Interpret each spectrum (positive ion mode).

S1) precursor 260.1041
69.0701|152 <C5H9+ (C6H10NO4P lost)>;175.0154|861 <C6H8O4P+ (C5H11N lost)>;187.0153|123 <C7H8O4P+ (C4H11N lost)>;201.0308|50 <C8H10O4P+ (C3H9N lost)>
243.0779|999 <C11H16O4P+ (NH3 lost)>;244.0813|44
-> Best ion formula, uncertain: C11H19NO4P+. This ion alone may not settle the call. Estimated probability 0.71. Observed at 183 s.

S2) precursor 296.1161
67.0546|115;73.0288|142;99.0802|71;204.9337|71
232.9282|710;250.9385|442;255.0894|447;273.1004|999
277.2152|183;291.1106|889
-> Fragments with one fitting formula: 73.0288 C3H5O2+, 67.0546 C5H7+. No formula scored well. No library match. Observed at 176 s.

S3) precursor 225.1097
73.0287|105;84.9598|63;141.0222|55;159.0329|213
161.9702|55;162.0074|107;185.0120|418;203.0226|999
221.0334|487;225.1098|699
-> Composition C10H18NaO4+; not identified further. This ion alone may not settle the call. Some main peaks are unassigned, so the spectrum may be mixed. Observed at 184 s.

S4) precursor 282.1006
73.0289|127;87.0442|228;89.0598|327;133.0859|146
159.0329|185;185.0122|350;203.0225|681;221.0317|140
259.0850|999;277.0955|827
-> Reads as metal adduct ion. Estimated probability 0.69. Observed at 184 s.

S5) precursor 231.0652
109.1011|107;110.1045|87;111.0440|110 <C6H7O2+ (C7H4O2 lost)>;121.0285|354 <C7H5O2+ (C6H6O2 lost)>
128.1148|29;137.0234|999 <C7H5O3+ (C6H6O lost)>;166.1584|27;212.1642|188
213.1682|33;231.0649|915 <C13H11O4+ (precursor)>
-> Best ion formula, uncertain: C13H11O4+. A better scan would help confirm this. Estimated probability 0.67. Observed at 166 s.
Possible structures for C13H10O4 [M+H]+ (probability): 4-methoxy-7-methylfuro[2,3-f]chromen-9-one, COc1cc2oc(C)cc(=O)c2c2occc12, p=5%; 4-methoxy-2-methylfuro[3,2-f]chromen-7-one, COc1cc2oc(=O)ccc2c2cc(C)oc12, p=5%; 7-methoxy-3-methylfuro[3,2-c]chromen-4-one, COc1ccc2c(c1)oc(=O)c1c(C)coc12, p=4%; none of these, p=86%

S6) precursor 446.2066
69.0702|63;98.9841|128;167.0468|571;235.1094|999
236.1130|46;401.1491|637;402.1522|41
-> Precursor loses C2H7N to 401.1491. Fragments with one fitting formula: 69.0702 C5H9+. Tentative formulas, best first: C17H38NO8P2+ (score 0.08, explains 94%). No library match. Observed at 180 s.

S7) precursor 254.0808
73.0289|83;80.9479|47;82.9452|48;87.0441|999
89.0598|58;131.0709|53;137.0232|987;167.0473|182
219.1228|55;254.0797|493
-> Best ion formula, uncertain: C15H12NO3+. Observed at 195 s.

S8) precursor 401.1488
69.0701|117 <C5H9+>;98.9841|220 <H4O4P+>;167.0468|680 <C5H12O4P+>;235.1093|999 <C10H20O4P+ (C5H11O4P lost)>
236.1129|34;401.1489|297 <C15H31O8P2+ (precursor)>
-> Tentatively CC1(C)COP(=O)(OCC(C)(C)COP2(=O)OCC(C)(C)CO2)OC1 or a related isomer (C15H30O8P2, [M+H]+). Estimated probability 0.51. Observed at 179 s.
Possible structures for C15H30O8P2 [M+H]+ (probability): CC1(C)COP(=O)(OCC(C)(C)COP2(=O)OCC(C)(C)CO2)OC1, p=37%; CC1(C)COP(=O)(OCCCCCOP2(=O)OCC(C)(C)CO2)OC1 (in silico), p=5%; none of these, p=58%

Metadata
Source given for the study: environmental samples
MS platform: Q Exactive
Preparation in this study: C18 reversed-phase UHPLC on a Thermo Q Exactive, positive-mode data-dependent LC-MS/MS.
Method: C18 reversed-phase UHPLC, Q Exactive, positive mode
Data set: EMP 500 Metabolomics
Accession: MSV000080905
